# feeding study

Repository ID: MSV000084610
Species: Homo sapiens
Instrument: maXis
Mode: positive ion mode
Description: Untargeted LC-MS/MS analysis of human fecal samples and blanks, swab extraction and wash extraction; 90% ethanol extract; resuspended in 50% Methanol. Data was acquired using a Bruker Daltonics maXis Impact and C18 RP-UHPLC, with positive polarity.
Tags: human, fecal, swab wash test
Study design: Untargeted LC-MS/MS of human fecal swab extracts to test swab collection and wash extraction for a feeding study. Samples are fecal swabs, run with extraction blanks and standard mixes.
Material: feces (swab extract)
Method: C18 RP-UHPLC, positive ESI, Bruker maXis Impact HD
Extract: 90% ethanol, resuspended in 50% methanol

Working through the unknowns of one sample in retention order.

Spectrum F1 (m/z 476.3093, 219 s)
{86.097, 299}  {89.061, 751} [C4H9O2+]  {103.039, 437} [C4H7O3+]  {110.071, 255}  {120.082, 408}  {133.087, 999} [C6H13O3+]  {138.093, 224}  {177.114, 324}  {201.126, 277} [C14H17O+]  {213.124, 304}
Assignment: Tentative composition C20H46NO11+. Estimated probability 0.72.

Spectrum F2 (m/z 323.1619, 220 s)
{96.082, 25}  {122.060, 12}  {124.076, 230} [C7H10NO+ loss of C9H13NO4]  {125.080, 12}  {136.076, 412} [C8H10NO+ loss of C8H13NO4]  {137.080, 31}  {138.091, 13}  {164.071, 999} [C9H10NO2+ loss of C7H13NO3]  {165.075, 79}  {182.082, 122} [C9H12NO3+ loss of C7H11NO2]
Assignment: Tentative composition C16H23N2O5+. Estimated probability 0.51.

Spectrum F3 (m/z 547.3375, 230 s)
{86.098, 86}  {89.061, 678} [C4H9O2+ (*CCOCCO)]  {90.064, 81}  {110.073, 63}  {120.082, 93}  {129.103, 69}  {133.087, 999} [C6H13O3+ (*CCOCCOCCO)]  {134.092, 103}  {177.113, 344} [C8H17O4+ (*CCOCCOCCOCCO)]  {267.157, 160} [C15H23O4+]
Assignment: [M+H]+ of C24H50O13, probably dodecaethylene glycol, OCCOCCOCCOCCOCCOCCOCCOCCOCCOCCOCCOCCO. Estimated probability 0.81.
Structure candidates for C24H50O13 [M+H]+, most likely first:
  dodecaethylene glycol, OCCOCCOCCOCCOCCOCCOCCOCCOCCOCCOCCOCCO: 81%
  other: 19%

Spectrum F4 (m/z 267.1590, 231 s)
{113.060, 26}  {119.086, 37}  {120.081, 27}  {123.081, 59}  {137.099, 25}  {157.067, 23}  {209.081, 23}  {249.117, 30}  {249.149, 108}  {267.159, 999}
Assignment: Neutral losses: H2O to 249.149. Ranked ion formulas (unconfirmed): C15H23O4+ (59% of fragment height). If C15H23O4+: main product ions: 249.149 C15H21O3+, 209.081 C11H13O4+, 123.081 C8H11O+, 119.086 C9H11+, 113.060 C6H9O2+. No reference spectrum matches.

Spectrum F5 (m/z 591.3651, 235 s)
{86.097, 62}  {87.046, 62} [C4H7O2+]  {89.061, 758} [C4H9O2+ (*CCOCCO)]  {131.071, 82} [C6H11O3+]  {133.088, 999} [C6H13O3+ (*CCOCCOCCO)]  {134.091, 71}  {164.071, 60}  {175.098, 68} [C8H15O4+]  {177.114, 416}  {329.155, 162}
Assignment: [M+H]+ of C26H54O14, probably HO-PEG13-OH, OCCOCCOCCOCCOCCOCCOCCOCCOCCOCCOCCOCCOCCO. A better scan would help confirm this. Estimated probability 0.79.
Structure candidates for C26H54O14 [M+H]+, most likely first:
  HO-PEG13-OH, OCCOCCOCCOCCOCCOCCOCCOCCOCCOCCOCCOCCOCCO: 79%
  other: 21%

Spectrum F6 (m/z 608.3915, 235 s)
{87.045, 88} [C4H7O2+]  {89.061, 613} [C4H9O2+]  {103.039, 235} [C4H7O3+]  {131.071, 85} [C6H11O3+]  {133.087, 999} [C6H13O3+]  {177.114, 584}  {178.118, 81}  {221.143, 93}  {363.134, 82}  {591.361, 158} [C26H55O14+ loss of NH3]
Assignment: The ion is C26H58NO14+. A better scan would help confirm this. Estimated probability 0.92.

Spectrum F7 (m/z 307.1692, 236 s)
{124.078, 127}  {126.092, 35}  {136.077, 703} [C8H10NO+ loss of C8H13NO3]  {137.082, 58}  {138.093, 503} [C8H12NO+ loss of C8H11NO3]  {139.096, 28}  {152.072, 97}  {164.072, 999}  {165.076, 95}  {166.086, 50} [C9H12NO2+ loss of C7H11NO2]
Assignment: The ion is C16H23N2O4+. Estimated probability 0.99.

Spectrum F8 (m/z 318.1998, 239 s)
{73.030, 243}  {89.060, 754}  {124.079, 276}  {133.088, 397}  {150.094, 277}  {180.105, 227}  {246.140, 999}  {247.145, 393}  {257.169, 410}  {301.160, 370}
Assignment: Low-mass fragments fit 89.060 C4H9O2+, 73.030 C3H5O2+. No formula scored well. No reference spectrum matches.

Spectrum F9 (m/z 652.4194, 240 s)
{87.045, 70} [C4H7O2+]  {89.061, 592} [C4H9O2+]  {103.040, 159} [C4H7O3+]  {133.088, 999} [C6H13O3+]  {134.089, 116}  {175.098, 96} [C8H15O4+]  {177.114, 401}  {221.140, 88} [C10H21O5+]  {635.393, 239}  {652.419, 78} [precursor]
Assignment: The ion is C28H62NO15+. A better scan would help confirm this. Estimated probability 0.98.

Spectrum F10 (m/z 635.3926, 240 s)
{89.061, 668} [C4H9O2+ (*CCOCCO)]  {133.087, 999} [C6H13O3+ (*CCOCCOCCO)]  {134.093, 93}  {164.075, 80}  {175.098, 77}  {177.115, 316}  {180.105, 89}  {329.160, 116} [C16H25O7+]  {343.142, 82} [C16H23O8+]  {445.146, 89}
Assignment: [M+H]+ of C28H58O15, probably HO-PEG14-OH, OCCOCCOCCOCCOCCOCCOCCOCCOCCOCCOCCOCCOCCOCCO. A better scan would help confirm this. Estimated probability 0.79.
Structure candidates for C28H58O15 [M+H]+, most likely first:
  HO-PEG14-OH, OCCOCCOCCOCCOCCOCCOCCOCCOCCOCCOCCOCCOCCOCCO: 79%
  COC(COCCO)COCC(COCC(COCC(COCC(COCC(COCCO)OC)OC)OC)OC)OC: 3%
  other: 18%

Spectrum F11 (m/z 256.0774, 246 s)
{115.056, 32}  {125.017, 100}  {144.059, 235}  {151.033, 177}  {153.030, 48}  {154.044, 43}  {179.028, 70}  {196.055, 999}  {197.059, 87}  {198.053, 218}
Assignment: Neutral losses: C2H4O2 to 196.055. No formula scored well. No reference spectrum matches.

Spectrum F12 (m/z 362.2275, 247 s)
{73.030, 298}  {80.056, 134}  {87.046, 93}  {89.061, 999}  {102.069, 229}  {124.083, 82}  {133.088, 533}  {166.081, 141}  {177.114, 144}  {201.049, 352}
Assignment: Low-mass fragments fit 89.061 C4H9O2+, 87.046 C4H7O2+, 73.030 C3H5O2+. No formula scored well. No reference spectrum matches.

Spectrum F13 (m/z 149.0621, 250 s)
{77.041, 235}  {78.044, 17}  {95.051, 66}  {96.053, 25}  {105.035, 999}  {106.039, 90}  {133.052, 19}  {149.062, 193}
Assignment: Ranked ion formulas (unconfirmed): C6H13O2S+ (60% of fragment height). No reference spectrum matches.

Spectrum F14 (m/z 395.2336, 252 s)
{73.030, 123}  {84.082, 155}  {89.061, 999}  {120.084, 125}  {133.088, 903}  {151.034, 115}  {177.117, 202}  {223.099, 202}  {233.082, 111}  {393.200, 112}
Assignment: Low-mass fragments fit 89.061 C4H9O2+, 84.082 C5H10N+, 73.030 C3H5O2+. No formula scored well. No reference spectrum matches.

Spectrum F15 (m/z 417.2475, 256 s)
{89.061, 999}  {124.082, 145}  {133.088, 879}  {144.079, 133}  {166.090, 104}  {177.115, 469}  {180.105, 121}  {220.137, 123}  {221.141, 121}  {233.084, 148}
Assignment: Probably not a sample metabolite as such: magnesium adduct ion, MgC13H37N4O9+. Estimated probability 0.59.
